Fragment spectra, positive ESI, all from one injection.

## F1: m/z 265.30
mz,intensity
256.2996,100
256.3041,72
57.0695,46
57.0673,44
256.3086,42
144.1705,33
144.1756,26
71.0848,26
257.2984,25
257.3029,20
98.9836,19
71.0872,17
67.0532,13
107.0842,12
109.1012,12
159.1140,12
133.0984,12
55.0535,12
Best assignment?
Small ions: 57.0695 C4H9+. RT 11.6 min.

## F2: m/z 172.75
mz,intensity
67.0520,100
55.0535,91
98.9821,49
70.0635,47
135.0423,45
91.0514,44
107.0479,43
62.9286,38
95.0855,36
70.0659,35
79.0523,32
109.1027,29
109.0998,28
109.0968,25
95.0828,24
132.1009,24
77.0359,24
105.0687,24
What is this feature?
No annotation. RT 11.7 min.

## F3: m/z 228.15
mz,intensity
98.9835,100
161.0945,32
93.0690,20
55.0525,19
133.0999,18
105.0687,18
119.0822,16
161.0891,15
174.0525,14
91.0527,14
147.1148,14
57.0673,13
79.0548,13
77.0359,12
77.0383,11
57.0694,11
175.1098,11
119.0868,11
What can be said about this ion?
Small ions: 77.0383 C6H5+. RT 11.7 min.

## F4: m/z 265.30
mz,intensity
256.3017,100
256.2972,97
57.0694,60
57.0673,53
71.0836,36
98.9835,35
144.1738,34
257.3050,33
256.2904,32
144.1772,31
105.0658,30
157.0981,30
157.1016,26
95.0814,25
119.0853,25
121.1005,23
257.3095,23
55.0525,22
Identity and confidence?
Unassigned. RT 11.6 min.

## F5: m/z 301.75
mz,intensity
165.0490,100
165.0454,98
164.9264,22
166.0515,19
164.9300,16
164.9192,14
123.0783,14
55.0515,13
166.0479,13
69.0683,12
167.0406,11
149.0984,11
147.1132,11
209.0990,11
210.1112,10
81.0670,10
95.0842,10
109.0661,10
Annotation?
No confident match or formula. RT 11.6 min.

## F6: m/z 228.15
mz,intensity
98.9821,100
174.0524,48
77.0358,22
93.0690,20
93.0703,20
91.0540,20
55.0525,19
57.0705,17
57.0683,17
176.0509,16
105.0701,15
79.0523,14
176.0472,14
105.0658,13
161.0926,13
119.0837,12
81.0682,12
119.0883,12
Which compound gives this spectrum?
Small ions: 105.0701 C8H9+, 93.0703 C7H9+, 91.0540 C7H7+. Commonly read as 91.0540 (benzyl or tropylium), though other structures fit. RT 11.6 min.

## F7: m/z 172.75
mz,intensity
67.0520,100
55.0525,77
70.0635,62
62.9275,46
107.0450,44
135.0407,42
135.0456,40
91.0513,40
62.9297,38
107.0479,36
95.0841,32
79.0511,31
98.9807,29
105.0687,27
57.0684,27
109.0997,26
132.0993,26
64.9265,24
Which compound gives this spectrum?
No annotation. RT 11.6 min.

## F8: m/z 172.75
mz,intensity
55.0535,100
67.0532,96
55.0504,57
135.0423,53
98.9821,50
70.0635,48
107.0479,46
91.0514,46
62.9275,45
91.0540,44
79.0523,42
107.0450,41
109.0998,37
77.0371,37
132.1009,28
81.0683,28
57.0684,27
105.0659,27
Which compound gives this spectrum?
No annotation. RT 11.7 min.

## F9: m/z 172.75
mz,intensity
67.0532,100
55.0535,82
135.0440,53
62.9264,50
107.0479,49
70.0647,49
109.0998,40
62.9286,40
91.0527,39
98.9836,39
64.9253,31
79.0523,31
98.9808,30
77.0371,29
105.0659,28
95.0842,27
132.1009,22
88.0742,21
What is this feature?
Unknown. RT 11.7 min.

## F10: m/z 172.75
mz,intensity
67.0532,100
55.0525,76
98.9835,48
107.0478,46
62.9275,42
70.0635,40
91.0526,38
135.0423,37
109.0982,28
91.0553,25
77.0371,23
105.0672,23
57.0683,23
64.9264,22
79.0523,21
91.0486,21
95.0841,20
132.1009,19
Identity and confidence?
Unknown. RT 11.7 min.

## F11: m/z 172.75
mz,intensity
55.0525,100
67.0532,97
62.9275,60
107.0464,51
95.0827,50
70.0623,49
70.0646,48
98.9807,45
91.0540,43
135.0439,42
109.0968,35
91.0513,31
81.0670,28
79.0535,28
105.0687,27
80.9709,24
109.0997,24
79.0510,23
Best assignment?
No confident match or formula. RT 11.6 min.

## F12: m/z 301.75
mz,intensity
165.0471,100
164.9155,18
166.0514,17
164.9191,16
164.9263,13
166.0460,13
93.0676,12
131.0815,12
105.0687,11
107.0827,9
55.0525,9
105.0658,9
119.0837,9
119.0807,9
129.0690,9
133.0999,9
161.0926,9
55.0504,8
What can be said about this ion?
No confident match or formula. RT 11.6 min.

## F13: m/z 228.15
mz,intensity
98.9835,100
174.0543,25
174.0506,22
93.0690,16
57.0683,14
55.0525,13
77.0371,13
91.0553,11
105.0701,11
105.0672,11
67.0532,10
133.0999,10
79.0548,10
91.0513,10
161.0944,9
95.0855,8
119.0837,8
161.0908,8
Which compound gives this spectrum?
Small ions: 105.0701 C8H9+, 95.0855 C7H11+. RT 11.7 min.

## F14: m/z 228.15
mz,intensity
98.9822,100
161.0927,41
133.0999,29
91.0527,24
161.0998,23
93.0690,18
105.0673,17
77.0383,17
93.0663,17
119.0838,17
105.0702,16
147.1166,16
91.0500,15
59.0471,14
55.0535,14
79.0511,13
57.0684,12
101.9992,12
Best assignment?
Small ions: 147.1166 C11H15+, 105.0702 C8H9+, 77.0383 C6H5+. RT 11.7 min.

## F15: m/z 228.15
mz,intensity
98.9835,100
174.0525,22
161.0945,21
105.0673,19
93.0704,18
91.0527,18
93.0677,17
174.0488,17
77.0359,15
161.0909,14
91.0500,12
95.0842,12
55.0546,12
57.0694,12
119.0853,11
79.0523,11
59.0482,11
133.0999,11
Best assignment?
Small ions: 119.0853 C9H11+, 93.0704 C7H9+, 55.0546 C4H7+. RT 11.7 min.

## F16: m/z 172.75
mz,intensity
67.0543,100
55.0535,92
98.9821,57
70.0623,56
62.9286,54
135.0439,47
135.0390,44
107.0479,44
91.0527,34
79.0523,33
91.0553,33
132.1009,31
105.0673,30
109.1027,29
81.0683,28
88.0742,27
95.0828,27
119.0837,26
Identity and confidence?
No annotation. RT 11.6 min.

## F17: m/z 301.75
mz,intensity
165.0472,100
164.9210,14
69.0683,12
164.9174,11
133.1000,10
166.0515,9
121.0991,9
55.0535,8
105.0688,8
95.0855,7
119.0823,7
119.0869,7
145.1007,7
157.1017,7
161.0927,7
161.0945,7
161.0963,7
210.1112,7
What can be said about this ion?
Small ions: 95.0855 C7H11+. RT 11.6 min.

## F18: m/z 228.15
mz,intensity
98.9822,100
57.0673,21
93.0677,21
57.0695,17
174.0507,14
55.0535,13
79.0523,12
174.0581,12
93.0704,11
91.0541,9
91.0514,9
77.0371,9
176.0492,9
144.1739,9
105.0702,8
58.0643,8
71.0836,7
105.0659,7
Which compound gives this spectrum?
Small ions: 105.0702 C8H9+, 93.0704 C7H9+, 91.0541 C7H7+, 57.0695 C4H9+. RT 11.6 min.

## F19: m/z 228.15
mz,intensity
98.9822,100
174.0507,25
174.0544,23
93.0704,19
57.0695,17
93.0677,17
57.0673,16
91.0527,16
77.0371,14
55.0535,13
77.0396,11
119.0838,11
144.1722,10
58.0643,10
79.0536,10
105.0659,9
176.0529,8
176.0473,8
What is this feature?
Small ions: 93.0704 C7H9+, 57.0695 C4H9+. RT 11.6 min.

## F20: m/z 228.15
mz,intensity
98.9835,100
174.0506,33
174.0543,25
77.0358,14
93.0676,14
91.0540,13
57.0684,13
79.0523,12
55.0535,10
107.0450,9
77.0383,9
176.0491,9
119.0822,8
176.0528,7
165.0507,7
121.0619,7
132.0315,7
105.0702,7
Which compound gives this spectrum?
Small ions: 105.0702 C8H9+, 91.0540 C7H7+, 77.0383 C6H5+. RT 11.6 min.

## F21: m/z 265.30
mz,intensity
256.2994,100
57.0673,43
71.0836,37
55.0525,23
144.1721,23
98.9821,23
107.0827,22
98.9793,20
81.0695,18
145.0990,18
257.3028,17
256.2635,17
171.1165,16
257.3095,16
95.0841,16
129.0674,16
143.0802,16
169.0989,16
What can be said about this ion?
Unknown. RT 11.6 min.

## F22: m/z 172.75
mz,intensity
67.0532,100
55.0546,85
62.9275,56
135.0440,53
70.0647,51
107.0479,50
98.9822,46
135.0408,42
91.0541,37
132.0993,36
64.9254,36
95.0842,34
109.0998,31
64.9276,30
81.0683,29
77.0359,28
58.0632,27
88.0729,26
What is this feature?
Unassigned. RT 11.6 min.

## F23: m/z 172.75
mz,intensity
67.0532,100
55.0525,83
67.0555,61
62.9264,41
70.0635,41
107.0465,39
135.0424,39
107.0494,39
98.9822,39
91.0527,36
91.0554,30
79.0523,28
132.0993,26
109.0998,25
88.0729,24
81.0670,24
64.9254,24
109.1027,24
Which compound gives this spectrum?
Unassigned. RT 11.6 min.

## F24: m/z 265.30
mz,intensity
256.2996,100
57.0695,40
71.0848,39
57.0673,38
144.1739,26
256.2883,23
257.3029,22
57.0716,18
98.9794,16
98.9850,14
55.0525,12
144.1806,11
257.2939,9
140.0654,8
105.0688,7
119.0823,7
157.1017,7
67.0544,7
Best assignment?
Small ions: 57.0695 C4H9+. RT 11.6 min.

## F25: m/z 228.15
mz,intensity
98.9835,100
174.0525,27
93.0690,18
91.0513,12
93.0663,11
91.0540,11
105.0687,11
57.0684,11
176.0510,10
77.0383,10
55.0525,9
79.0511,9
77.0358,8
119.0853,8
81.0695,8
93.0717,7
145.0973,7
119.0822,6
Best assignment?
Small ions: 119.0853 C9H11+, 91.0540 C7H7+, 81.0695 C6H9+, 77.0383 C6H5+. RT 11.6 min.

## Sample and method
Species named by the depositors: Water
Run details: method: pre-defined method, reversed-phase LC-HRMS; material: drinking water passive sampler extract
Keywords: Network
Accession: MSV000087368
